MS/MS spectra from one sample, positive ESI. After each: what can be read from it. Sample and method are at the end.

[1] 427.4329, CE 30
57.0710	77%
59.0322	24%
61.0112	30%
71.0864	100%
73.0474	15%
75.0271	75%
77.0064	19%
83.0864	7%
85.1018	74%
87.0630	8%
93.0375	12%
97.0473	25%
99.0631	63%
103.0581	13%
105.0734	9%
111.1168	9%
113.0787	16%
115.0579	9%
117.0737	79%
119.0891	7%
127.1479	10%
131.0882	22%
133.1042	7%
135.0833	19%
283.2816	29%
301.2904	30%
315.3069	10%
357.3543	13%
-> Fragments with one fitting formula: 127.1479 C9H19+, 111.1168 C8H15+, 85.1018 C6H13+, 83.0864 C6H11+, 71.0864 C5H11+. Retention 20.0 min.

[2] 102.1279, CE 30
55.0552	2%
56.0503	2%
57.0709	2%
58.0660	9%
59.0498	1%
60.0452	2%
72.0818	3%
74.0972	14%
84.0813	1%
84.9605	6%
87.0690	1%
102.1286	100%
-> Tentative composition C6H16N+. Class: Organonitrogen compounds. (p = 0.66). Retention 20.0 min.
Ranked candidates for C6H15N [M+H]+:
Triethylamine, CCN(CC)CC: 39%
other: 61%
Assigned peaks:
55.0552: C4H7+ (C2H9N lost)
57.0709: C4H9+ (C2H7N lost)
58.0660: C3H8N+ (C3H8 lost)
72.0818: C4H10N+ (C2H6 lost)
74.0972: C4H12N+ (C2H4 lost)
102.1286: precursor

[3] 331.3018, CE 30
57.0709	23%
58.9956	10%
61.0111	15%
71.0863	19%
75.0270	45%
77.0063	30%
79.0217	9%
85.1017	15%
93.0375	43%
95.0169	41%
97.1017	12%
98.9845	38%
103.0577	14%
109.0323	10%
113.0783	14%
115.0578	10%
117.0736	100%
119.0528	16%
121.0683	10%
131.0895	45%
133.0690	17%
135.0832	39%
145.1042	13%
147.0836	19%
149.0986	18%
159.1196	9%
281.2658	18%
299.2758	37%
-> Fragments with one fitting formula: 97.1017 C7H13+, 85.1017 C6H13+, 71.0863 C5H11+. Retention 20.0 min.

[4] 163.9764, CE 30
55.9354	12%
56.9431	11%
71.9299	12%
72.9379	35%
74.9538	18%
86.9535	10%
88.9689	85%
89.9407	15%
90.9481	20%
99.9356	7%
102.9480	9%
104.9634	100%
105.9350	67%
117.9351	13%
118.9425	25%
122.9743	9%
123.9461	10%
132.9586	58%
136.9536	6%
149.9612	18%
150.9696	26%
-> Likely inorganic or metal-containing ion. (p = 0.80). Retention 20.0 min.

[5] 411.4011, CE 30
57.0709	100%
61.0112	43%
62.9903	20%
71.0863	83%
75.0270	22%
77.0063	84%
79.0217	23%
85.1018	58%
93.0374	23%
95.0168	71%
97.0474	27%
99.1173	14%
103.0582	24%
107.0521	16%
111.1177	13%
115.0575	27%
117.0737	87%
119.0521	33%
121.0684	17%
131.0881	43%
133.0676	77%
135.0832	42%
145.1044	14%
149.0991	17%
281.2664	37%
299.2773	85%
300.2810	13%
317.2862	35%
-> Fragments with one fitting formula: 111.1177 C8H15+, 99.1173 C7H15+, 85.1018 C6H13+, 71.0863 C5H11+. Retention 20.0 min.

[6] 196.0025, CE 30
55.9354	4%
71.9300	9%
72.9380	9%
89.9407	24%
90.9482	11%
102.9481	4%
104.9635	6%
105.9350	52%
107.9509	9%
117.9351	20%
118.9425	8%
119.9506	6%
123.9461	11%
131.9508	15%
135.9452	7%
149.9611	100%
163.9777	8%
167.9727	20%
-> Likely inorganic or metal-containing ion. (p = 0.80). Retention 20.0 min.

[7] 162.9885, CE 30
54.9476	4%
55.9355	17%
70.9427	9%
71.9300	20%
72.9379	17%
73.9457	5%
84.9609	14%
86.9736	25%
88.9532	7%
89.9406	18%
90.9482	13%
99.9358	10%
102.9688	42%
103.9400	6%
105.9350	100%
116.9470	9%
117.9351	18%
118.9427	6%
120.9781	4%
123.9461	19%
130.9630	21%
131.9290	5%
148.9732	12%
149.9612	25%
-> Likely inorganic or metal-containing ion. (p = 0.80). Retention 20.0 min.

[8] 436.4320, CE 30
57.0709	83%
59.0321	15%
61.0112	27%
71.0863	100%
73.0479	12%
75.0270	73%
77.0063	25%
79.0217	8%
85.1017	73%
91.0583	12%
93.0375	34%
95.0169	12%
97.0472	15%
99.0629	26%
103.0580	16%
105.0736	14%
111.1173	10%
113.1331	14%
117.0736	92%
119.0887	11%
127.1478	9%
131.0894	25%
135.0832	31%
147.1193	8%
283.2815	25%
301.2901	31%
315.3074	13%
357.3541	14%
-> Fragments with one fitting formula: 113.1331 C8H17+, 111.1173 C8H15+, 85.1017 C6H13+, 71.0863 C5H11+. Retention 20.0 min.

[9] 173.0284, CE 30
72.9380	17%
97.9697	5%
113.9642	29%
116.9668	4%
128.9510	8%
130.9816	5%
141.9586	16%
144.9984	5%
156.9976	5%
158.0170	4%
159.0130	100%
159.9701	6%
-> Likely inorganic or metal-containing ion. (p = 0.80). Retention 20.0 min.

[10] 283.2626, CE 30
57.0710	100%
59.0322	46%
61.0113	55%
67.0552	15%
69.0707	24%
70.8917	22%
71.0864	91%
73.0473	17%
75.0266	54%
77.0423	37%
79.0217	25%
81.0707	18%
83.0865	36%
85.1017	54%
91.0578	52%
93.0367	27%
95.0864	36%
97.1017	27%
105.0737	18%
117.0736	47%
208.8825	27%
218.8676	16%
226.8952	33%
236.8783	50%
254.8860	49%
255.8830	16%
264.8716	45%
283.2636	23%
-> Ion formula C18H35O2+; adduct and structure open. Some main peaks are unassigned, so the spectrum may be mixed. Retention 20.0 min.

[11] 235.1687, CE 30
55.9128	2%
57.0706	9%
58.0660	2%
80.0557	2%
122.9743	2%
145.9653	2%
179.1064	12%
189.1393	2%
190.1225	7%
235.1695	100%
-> Likely formula C15H22O2 ([M+H]+, ion C15H23O2+). This scan alone may not settle the call. (p = 0.74). Retention 20.0 min.
Ranked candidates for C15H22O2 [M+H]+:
3,5-Ditert-butyl-4-hydroxybenzaldehyde, CC(C)(C)c1cc(C=O)cc(C(C)(C)C)c1O: 34%
3,5-Di-tert-butylsalicylaldehyde, CC(C)(C)c1cc(C=O)c(O)c(C(C)(C)C)c1: 7%
butyl 3-tert-butylbenzoate, CCCCOC(=O)c1cccc(C(C)(C)C)c1: 3%
other: 56%
Assigned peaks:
57.0706: C4H9+
179.1064: C11H15O2+ (C4H8 lost)
235.1695: precursor

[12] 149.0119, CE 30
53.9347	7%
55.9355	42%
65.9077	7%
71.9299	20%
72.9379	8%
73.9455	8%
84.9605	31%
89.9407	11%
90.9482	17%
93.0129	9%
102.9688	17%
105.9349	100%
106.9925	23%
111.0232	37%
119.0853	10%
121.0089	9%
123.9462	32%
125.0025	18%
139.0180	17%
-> Likely inorganic or metal-containing ion. (p = 0.80). Retention 20.0 min.

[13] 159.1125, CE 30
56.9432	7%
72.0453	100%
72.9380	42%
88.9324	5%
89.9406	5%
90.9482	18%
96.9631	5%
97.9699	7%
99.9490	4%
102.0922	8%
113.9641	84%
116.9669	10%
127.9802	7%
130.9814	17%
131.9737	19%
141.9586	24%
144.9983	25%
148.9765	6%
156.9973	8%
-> Likely formula C7H14N2O2 ([M+H]+, ion C7H15N2O2+). Retention 20.0 min.

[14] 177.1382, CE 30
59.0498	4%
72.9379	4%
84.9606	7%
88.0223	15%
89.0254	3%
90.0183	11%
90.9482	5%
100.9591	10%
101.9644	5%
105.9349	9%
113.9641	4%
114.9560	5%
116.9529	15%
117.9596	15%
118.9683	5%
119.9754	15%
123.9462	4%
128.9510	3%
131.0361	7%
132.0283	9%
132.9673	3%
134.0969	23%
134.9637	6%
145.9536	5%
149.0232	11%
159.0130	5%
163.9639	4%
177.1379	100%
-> Fragments with one fitting formula: 134.0969 C9H12N+. Retention 20.0 min.

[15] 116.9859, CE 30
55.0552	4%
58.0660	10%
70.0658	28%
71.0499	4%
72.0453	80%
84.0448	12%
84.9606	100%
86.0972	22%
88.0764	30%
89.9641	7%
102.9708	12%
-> Mass differences fit CH4O to 84.9606. Retention 20.0 min.

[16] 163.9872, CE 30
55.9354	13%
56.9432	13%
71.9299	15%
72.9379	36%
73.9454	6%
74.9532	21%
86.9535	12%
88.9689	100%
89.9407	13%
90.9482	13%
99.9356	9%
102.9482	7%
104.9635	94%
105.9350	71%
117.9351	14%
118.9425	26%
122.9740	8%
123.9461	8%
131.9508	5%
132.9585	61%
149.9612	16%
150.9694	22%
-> Likely inorganic or metal-containing ion. (p = 0.80). Retention 20.0 min.

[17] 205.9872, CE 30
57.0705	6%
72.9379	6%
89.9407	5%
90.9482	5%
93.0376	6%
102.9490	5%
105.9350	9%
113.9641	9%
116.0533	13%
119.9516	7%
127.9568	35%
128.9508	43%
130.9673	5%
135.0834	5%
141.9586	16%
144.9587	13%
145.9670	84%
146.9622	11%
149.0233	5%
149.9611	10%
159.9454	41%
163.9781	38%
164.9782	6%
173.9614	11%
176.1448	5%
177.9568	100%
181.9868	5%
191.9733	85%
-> Likely inorganic or metal-containing ion. (p = 0.80). Retention 20.0 min.

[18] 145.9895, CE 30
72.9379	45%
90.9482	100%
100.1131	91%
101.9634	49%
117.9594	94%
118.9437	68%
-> Likely inorganic or metal-containing ion. (p = 0.80). Retention 20.0 min.

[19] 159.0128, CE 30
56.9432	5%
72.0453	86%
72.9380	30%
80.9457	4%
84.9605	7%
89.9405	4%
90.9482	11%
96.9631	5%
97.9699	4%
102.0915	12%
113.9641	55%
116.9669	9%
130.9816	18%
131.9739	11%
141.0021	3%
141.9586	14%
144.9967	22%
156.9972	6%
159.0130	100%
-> Likely inorganic or metal-containing ion. (p = 0.80). Retention 20.0 min.

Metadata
Sample origin: Homo sapiens
MS platform: Agilent 6545 QTOF
Sample: genotype: KDM2B knockdown (shKDM2B); extract: 80% methanol; material: breast cancer cells; strain: MDA-MB-231; chromatography: Reversed phase; Agilent InfityLab Poroshell 120 SB-C18 (100 x 2.1mm, 2.7um)
Project: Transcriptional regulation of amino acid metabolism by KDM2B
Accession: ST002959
